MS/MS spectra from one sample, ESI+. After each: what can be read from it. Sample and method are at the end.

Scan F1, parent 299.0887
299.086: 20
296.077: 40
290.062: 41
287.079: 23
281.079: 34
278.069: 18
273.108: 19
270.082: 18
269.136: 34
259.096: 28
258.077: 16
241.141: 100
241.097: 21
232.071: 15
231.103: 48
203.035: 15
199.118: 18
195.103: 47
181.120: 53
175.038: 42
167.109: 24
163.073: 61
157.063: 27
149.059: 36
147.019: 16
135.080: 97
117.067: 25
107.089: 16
Best ion formula, uncertain: C15H16NaO5+. Much of the strong signal is not assigned to this ion. It comes off at 5.7 min.

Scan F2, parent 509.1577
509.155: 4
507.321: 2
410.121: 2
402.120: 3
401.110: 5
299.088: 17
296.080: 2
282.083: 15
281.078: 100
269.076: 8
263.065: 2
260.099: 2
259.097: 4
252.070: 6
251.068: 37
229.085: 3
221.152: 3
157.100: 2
Candidate ion formulas, none certain: C23H29N2O9S+ 0.31. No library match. It comes off at 5.7 min.

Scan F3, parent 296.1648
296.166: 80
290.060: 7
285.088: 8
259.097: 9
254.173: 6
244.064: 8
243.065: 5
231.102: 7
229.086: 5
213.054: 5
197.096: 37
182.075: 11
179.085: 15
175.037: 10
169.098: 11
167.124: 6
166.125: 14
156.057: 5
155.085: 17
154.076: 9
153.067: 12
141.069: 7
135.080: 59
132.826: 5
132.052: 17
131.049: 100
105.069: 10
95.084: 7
Candidate ion formulas, none certain: C19H22NO2+ 0.52. Top candidate: [M+H]+ of C19H21NO2. Under C19H22NO2+: fragments: 197.096 C14H13O+, 179.085 C14H11+, 155.085 C12H11+, 141.069 C11H9+, 135.080 C9H11O+, 131.049 C9H7O+, 105.069 C8H9+. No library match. It comes off at 5.7 min.

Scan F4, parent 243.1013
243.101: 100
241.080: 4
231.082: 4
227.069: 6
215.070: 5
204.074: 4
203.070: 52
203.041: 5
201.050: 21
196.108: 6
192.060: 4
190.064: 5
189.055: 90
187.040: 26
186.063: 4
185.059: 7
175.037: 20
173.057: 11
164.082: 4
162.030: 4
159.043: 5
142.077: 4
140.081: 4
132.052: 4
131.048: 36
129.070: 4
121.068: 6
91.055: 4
The ion is C15H15O3+. A better scan would help confirm this. It comes off at 5.8 min.

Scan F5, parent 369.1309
369.131: 100 [C19H22NaO6+ precursor]
360.197: 1
354.068: 1
343.081: 2
329.095: 2
286.077: 3
285.074: 14 [C16H13O5+ (loss of C3H9NaO)]
283.100: 2
274.080: 2
273.057: 2
272.056: 7
267.063: 26 [C16H11O4+]
265.119: 2 [C16H18NaO2+]
244.057: 6
241.029: 1
231.048: 1
229.092: 1
229.069: 1
219.067: 2
218.044: 1
215.057: 1
204.068: 1
203.071: 6
201.043: 2
175.037: 3
159.044: 2 [C10H7O2+]
133.101: 1 [C10H13+]
125.057: 1 [C5H10NaO2+]
C19H22NaO6+; most likely C19H22O6 as [M+Na]+. No structure assigned. Likely class: Coumarins and derivatives. Confidence 0.73. It comes off at 5.8 min.

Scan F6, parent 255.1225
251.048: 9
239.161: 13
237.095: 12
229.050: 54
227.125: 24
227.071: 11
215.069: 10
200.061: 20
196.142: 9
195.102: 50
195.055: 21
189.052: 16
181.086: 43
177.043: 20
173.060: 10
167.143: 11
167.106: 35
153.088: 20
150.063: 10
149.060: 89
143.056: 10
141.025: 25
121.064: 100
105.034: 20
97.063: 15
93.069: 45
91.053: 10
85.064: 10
Best ion formula, uncertain: C13H19O5+. It comes off at 5.8 min.

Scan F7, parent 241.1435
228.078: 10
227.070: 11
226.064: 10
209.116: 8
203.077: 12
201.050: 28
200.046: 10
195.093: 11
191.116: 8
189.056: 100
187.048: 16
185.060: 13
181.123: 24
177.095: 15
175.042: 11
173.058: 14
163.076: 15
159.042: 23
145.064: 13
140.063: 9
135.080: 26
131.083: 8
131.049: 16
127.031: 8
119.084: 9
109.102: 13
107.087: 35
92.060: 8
Best ion formula, uncertain: C13H21O4+. A better scan would help confirm this. Much of the strong signal is not assigned to this ion. It comes off at 5.7 min.

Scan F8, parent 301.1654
290.082: 16
287.077: 11
281.074: 10
269.136: 21
248.092: 16
242.144: 16
241.145: 80
209.117: 37 [C12H17O3+ (loss of C3H8O3)]
200.115: 11
199.112: 36 [C14H15O+]
198.099: 11
197.096: 29 [C14H13O+]
195.102: 18
184.085: 10
182.124: 10
181.122: 76 [C11H17O2+]
181.061: 11
171.079: 10
167.108: 16
164.080: 9
163.076: 100 [C10H11O2+]
157.064: 21 [C11H9O+]
155.084: 14 [C12H11+]
154.077: 12 [C12H10+•]
153.068: 13
135.080: 75 [C9H11O+]
129.069: 12 [C10H9+]
107.085: 38 [C8H11+]
C15H25O6+; most likely C15H24O6 as [M+H]+. No structure assigned. A better scan would help confirm this. Confidence 0.90. It comes off at 5.7 min.

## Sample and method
Organism or sample type: Citrus sinensis
Mass spectrometer: maXis 4G
Preparation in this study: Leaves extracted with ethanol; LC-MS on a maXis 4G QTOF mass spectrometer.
Material: leaf
Extract: ethanol
Method: maXis 4G LC-MS
Data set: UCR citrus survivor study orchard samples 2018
